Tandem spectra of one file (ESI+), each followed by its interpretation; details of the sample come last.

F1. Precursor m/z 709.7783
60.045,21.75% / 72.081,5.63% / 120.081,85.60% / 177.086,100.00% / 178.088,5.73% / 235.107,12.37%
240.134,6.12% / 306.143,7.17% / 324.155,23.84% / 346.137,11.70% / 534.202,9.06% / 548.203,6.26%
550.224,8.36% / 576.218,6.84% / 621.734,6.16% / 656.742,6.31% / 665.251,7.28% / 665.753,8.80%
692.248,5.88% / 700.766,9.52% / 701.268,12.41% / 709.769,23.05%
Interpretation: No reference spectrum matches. Formula: undetermined. Small ions: 120.081 C8H10N+, 72.081 C4H10N+, 60.045 C2H6NO+. Possible markers: 120.081 (phenylalanine immonium).

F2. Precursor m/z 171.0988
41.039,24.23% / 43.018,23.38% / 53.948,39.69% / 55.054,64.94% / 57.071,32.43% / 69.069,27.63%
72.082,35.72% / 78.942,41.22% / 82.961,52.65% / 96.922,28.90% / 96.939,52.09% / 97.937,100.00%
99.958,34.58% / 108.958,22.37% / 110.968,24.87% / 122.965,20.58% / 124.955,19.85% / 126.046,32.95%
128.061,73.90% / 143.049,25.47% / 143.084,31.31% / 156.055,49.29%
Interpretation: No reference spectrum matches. Formula: undetermined.

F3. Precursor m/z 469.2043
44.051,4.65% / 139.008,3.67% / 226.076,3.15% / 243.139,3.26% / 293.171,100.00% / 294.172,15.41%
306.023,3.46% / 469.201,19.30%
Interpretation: Best ion formula, uncertain: C21H34NaO10+.
Assigned peaks: 469.201: precursor | 293.171: C15H26NaO4+

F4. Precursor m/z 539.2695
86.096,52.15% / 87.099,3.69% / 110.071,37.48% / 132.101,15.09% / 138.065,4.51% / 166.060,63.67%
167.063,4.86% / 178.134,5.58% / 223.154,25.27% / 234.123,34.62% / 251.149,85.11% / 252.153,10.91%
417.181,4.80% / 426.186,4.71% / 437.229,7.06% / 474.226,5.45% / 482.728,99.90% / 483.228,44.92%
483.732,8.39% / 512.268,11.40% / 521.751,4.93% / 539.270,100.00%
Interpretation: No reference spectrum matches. Formula: undetermined. Small ions: 132.101 C6H14NO2+, 110.071 C5H8N3+, 86.096 C5H12N+. Possible markers: 110.071 (histidine immonium), 86.096 (leucine or isoleucine immonium).

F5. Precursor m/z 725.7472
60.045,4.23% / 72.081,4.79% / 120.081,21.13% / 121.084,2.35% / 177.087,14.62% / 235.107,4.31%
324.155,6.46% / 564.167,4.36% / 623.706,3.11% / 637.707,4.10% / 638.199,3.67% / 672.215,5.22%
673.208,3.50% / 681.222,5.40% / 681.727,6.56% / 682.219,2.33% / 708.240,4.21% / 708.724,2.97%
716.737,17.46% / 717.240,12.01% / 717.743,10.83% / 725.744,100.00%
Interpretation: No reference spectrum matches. Formula: undetermined. Small ions: 120.081 C8H10N+, 72.081 C4H10N+, 60.045 C2H6NO+. Possible markers: 120.081 (phenylalanine immonium).

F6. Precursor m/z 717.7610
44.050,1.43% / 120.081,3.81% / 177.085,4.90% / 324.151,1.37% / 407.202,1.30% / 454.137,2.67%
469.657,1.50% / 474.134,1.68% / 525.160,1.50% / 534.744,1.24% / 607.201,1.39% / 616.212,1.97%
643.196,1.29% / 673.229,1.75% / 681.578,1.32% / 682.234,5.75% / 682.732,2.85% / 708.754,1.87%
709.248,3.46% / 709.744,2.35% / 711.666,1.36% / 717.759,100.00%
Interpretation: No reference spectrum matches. Formula: undetermined. Small ions: 120.081 C8H10N+, 44.050 C2H6N+. Possible markers: 120.081 (phenylalanine immonium).

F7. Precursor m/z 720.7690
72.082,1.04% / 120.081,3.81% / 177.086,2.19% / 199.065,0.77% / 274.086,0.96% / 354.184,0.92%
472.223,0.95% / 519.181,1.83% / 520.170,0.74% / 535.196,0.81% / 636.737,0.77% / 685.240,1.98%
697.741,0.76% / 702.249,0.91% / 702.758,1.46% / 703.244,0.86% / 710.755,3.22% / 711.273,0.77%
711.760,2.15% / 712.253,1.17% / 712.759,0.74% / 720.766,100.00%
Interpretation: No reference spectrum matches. Formula: undetermined. Losses from the precursor: H2O to 702.758. Small ions: 120.081 C8H10N+. Possible markers: 120.081 (phenylalanine immonium).

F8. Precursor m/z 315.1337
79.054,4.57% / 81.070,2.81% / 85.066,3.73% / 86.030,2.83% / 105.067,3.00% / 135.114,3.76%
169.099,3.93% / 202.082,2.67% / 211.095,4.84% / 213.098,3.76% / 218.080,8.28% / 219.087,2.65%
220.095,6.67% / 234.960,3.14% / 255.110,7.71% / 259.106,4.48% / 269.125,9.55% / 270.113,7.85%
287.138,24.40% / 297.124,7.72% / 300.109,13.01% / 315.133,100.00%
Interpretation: Ion C17H19N2O4+, likely [M+H]+ of C17H18N2O4; structure open.
Assigned peaks: 315.133: precursor | 300.109: C16H16N2O4+• | 297.124: C17H17N2O3+ loss of H2O | 287.138: C16H19N2O3+ loss of CO | 270.113: C16H16NO3+ loss of CH3NO | 259.106: C14H15N2O3+ loss of C3H4O | 218.080: C12H12NO3+ loss of C5H7NO | 211.095: C11H15O4+ | 81.070: C6H9+ | 79.054: C6H7+

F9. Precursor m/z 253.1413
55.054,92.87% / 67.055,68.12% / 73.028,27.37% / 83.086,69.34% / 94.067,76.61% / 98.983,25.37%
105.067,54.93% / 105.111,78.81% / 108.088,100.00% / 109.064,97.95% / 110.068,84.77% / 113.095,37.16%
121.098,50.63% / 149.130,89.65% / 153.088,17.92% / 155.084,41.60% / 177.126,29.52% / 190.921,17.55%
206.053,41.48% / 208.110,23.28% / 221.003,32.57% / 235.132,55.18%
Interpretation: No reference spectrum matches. Formula: undetermined. Losses from the precursor: C5H8O4 to 121.098. Small ions: 73.028 C3H5O2+, 67.055 C5H7+, 55.054 C4H7+.

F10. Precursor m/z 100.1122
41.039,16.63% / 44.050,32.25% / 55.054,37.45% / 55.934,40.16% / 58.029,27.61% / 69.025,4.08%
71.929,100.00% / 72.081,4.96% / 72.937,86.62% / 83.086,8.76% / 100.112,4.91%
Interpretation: Ion C6H14N+, likely [M+H]+ of C6H13N; structure open. Some main peaks are unassigned, so the spectrum may be mixed.

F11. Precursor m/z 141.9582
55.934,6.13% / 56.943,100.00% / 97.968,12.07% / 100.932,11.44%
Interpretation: Likely inorganic or metal-containing ion.

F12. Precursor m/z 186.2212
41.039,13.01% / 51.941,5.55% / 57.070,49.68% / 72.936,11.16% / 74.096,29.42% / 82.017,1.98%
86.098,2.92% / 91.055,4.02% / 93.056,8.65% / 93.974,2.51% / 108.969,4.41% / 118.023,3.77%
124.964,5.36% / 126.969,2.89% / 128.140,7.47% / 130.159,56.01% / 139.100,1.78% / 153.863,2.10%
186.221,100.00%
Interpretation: Best ion formula, uncertain: C12H28N+. This spectrum alone may not be enough to confirm it.
Assigned peaks: 186.221: precursor | 130.159: C8H20N+ loss of C4H8 | 74.096: C4H12N+ | 57.070: C4H9+ | 41.039: C3H5+

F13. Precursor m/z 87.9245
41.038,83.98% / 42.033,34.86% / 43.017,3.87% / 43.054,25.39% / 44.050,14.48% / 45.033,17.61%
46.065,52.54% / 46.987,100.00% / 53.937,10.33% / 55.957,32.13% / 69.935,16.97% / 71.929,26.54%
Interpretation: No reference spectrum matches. Formula: undetermined. Losses from the precursor: H2S to 53.937.

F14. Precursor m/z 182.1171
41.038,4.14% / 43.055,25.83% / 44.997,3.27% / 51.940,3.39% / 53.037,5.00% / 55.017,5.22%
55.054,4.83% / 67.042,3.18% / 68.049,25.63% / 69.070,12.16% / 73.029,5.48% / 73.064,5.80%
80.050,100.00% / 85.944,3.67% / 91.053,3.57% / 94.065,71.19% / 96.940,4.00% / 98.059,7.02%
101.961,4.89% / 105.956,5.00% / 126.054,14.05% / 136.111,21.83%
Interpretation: [M+H]+ of C10H15NO2; best candidate, uncertain: 4-methyl-2-(1h-pyrrol-1-yl)pentanoic acid, CC(C)CC(C(=O)O)n1cccc1. Likely class: Carboxylic acids and derivatives.
Ranked candidates for C10H15NO2 [M+H]+: 4-methyl-2-(1h-pyrrol-1-yl)pentanoic acid, CC(C)CC(C(=O)O)n1cccc1 0.68 | 3-methyl-2-(pyrrol-1-ylmethyl)butanoic acid, CC(C)C(Cn1cccc1)C(=O)O 0.03 | none of these 0.29
Assigned peaks: 136.111: C9H14N+ loss of CH2O2 | 126.054: C6H8NO2+ loss of C4H8 | 94.065: C6H8N+ loss of C4H8O2 | 80.050: C5H6N+ | 73.064: C4H9O+ | 73.029: C3H5O2+ | 69.070: C5H9+ | 68.049: C4H6N+ | 55.054: C4H7+ | 55.017: C3H3O+ | 41.038: C3H5+

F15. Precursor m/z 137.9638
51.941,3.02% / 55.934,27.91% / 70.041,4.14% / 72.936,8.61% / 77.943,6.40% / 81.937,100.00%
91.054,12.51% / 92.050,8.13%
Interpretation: Likely inorganic or metal-containing ion.

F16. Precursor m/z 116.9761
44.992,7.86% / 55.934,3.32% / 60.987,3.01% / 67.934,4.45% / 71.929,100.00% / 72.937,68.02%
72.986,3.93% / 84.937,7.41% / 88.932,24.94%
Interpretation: Likely inorganic or metal-containing ion.

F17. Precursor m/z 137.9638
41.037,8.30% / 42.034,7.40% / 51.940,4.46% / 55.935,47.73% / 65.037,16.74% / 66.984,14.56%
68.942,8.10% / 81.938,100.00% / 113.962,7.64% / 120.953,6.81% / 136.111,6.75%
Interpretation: Likely inorganic or metal-containing ion.

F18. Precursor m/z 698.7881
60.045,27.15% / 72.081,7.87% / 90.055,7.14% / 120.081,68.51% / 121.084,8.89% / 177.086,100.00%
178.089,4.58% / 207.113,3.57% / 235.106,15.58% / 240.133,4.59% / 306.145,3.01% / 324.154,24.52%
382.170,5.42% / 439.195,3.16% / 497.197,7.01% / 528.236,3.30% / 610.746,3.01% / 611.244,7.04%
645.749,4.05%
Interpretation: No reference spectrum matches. Formula: undetermined. Small ions: 120.081 C8H10N+, 90.055 C3H8NO2+, 72.081 C4H10N+, 60.045 C2H6NO+. Possible markers: 120.081 (phenylalanine immonium).

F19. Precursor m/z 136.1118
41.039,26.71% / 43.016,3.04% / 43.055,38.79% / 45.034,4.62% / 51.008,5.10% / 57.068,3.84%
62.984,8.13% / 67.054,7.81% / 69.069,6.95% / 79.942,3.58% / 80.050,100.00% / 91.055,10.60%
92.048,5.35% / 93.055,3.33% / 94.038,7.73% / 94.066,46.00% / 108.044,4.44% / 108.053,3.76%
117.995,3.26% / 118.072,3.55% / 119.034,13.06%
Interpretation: Best ion formula, uncertain: C9H14N+. This spectrum alone may not be enough to confirm it.
Assigned peaks: 91.055: C7H7+ loss of C2H7N | 80.050: C5H6N+ loss of C4H8 | 67.054: C5H7+ loss of C4H7N | 43.055: C3H7+ loss of C6H7N | 41.039: C3H5+ loss of C6H9N

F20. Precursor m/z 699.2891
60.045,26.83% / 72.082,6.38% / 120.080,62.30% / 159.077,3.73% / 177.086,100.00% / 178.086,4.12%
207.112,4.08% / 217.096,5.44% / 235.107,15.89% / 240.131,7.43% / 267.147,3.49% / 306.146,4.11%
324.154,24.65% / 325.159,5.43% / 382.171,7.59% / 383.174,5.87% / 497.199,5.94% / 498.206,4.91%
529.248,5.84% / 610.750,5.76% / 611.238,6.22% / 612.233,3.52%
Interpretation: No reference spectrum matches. Ranked ion formulas (unconfirmed): C37H44N2NaO10+ 0.08. Small ions: 120.080 C8H10N+, 60.045 C2H6NO+. Possible markers: 120.080 (phenylalanine immonium).

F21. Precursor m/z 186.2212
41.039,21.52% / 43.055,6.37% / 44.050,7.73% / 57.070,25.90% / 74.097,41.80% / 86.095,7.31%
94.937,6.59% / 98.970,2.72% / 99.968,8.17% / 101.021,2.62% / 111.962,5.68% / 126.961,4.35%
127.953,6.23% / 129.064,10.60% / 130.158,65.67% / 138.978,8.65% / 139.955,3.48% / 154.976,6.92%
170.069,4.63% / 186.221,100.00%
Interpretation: Best ion formula, uncertain: C12H28N+. This spectrum alone may not be enough to confirm it.
Assigned peaks: 186.221: precursor | 130.158: C8H20N+ loss of C4H8 | 86.095: C5H12N+ | 74.097: C4H12N+ | 57.070: C4H9+ | 44.050: C2H6N+ | 43.055: C3H7+ | 41.039: C3H5+

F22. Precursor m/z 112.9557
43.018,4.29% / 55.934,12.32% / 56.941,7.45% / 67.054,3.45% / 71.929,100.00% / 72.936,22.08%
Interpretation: Likely inorganic or metal-containing ion.

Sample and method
Organism: Homo sapiens
Instrument: 6545 Q-TOF LC/MS
Dataset: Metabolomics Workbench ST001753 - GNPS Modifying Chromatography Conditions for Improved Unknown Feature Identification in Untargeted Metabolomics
